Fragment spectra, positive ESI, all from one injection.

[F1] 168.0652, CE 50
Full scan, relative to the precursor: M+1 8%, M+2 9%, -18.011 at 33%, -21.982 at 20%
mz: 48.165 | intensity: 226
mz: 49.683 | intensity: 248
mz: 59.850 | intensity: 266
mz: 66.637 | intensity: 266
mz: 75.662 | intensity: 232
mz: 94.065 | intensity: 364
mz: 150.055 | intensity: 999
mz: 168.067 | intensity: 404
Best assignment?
Mass differences fit H2O to 150.055, C2H2O3 to 94.065. Fragments: 150.055 C8H8NO2+, 94.065 C6H8N+. Ion C8H10NO3+, likely [M+H]+ of C8H9NO3; structure open. (p = 0.77). Retention 2.9 min.
Structure candidates for C8H9NO3 [M+H]+, most likely first: Pyridoxal, Cc1ncc(CO)c(C=O)c1O, p=6% | 8-hydroxy-3-oxo-6,7-dihydro-5H-pyrrolizine-2-carbaldehyde, O=CC1=CC2(O)CCCN2C1=O, p=6% | something else, p=88%

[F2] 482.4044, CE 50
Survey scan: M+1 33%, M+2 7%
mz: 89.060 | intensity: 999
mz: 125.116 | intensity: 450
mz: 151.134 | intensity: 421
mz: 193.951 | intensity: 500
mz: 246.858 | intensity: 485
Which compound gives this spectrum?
Best ion formula, uncertain: C25H56NO7+. This scan alone may not settle the call. Some main peaks are unassigned, so the spectrum may be mixed. Retention 2.9 min.

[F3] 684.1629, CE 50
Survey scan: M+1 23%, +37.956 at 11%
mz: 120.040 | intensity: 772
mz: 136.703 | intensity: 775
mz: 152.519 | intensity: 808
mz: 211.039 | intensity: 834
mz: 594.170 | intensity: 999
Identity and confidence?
Reads as siloxane background ion. This scan alone may not settle the call. (p = 0.93). Retention 2.9 min.

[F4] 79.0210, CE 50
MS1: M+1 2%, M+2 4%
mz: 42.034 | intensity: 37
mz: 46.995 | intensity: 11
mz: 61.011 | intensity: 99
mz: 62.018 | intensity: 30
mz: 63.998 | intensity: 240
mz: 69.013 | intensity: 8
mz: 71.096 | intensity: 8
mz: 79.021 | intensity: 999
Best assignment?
Mass differences fit H2O to 61.011. Assigned ions: 61.011 C2H5S+, 46.995 CH3S+. Likely Dimethyl sulfoxide, C[S+](C)[O-] (C2H6OS, [M+H]+). (p = 0.77). Retention 2.9 min.
Structure candidates for C2H6OS [M+H]+, most likely first: Dimethyl sulfoxide, C[S+](C)[O-], p=77% | something else, p=23%

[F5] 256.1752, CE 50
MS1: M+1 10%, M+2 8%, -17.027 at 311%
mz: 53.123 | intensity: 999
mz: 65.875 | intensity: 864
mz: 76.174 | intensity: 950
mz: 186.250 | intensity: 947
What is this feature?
Composition C10H26NO6+; not identified further. Another ion of the same compound would help confirm this. Some main peaks are unassigned, so the spectrum may be mixed. Retention 2.9 min.

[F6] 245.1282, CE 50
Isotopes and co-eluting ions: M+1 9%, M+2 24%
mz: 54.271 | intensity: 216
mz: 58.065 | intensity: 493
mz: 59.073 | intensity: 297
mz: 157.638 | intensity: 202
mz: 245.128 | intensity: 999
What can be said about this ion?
Composition C14H17N2O2+; not identified further. (p = 0.99). Retention 2.9 min.

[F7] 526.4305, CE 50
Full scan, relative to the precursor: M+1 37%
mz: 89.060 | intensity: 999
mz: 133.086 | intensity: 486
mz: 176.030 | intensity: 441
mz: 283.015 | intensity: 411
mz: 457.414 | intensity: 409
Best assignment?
Best ion formula, uncertain: C27H60NO8+. This scan alone may not settle the call. (p = 0.69). Retention 2.9 min.

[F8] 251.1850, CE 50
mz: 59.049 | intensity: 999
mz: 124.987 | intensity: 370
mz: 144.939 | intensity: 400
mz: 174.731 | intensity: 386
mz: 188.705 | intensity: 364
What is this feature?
Best ion formula, uncertain: C12H27O5+. Retention 2.9 min.

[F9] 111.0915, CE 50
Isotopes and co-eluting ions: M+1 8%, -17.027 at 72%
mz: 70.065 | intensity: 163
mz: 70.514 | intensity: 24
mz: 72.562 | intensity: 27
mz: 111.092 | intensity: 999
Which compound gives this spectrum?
Composition C6H11N2+; not identified further. This scan alone may not settle the call. (p = 0.97). Retention 2.9 min.

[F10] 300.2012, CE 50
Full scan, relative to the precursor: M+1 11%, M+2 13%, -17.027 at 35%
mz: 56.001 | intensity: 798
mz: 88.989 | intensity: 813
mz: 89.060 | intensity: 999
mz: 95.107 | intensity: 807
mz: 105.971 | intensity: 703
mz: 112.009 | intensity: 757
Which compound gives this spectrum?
Composition C12H30NO7+; not identified further. This scan alone may not settle the call. Some main peaks are unassigned, so the spectrum may be mixed. Retention 2.9 min.

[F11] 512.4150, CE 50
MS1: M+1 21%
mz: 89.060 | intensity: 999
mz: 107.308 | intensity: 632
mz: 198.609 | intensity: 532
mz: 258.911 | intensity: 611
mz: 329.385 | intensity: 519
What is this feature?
Best ion formula, uncertain: C26H58NO8+. Some main peaks are unassigned, so the spectrum may be mixed. Retention 2.9 min.

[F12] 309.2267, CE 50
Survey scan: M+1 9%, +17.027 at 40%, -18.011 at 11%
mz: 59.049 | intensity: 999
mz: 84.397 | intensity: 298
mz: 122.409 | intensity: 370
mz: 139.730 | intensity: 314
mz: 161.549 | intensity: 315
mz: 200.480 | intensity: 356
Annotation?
Composition C15H33O6+; not identified further. This scan alone may not settle the call. Some main peaks are unassigned, so the spectrum may be mixed. Retention 2.9 min.

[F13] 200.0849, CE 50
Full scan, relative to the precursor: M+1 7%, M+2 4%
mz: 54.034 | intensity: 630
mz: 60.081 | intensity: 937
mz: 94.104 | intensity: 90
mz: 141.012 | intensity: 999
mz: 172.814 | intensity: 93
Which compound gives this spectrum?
Mass differences fit C3H9N to 141.012. Main product ions: 141.012 C5H5N2OS+, 60.081 C3H10N+. Best ion formula, uncertain: C8H14N3OS+. (p = 0.89). Retention 2.9 min.

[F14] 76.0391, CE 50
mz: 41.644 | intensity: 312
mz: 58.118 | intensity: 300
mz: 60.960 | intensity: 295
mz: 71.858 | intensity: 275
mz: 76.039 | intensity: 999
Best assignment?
Best ion formula, uncertain: C2H6NO2+. This scan alone may not settle the call. Some main peaks are unassigned, so the spectrum may be mixed. Retention 2.9 min.

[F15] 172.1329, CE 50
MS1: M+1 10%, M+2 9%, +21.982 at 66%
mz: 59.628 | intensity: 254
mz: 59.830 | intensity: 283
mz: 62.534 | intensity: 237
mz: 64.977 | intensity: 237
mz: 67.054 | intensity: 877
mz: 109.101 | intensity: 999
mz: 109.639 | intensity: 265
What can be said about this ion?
Main product ions: 109.101 C8H13+, 67.054 C5H7+. Composition C9H18NO2+; not identified further. (p = 0.99). Retention 2.9 min.

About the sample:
Organism: Homo sapiens (uninfected)
Instrument: Thermo Orbitrap Exploris 240
Treatment: vehicle (DMSO)
Time: 8 h
Material: red blood cells
Health: uninfected
This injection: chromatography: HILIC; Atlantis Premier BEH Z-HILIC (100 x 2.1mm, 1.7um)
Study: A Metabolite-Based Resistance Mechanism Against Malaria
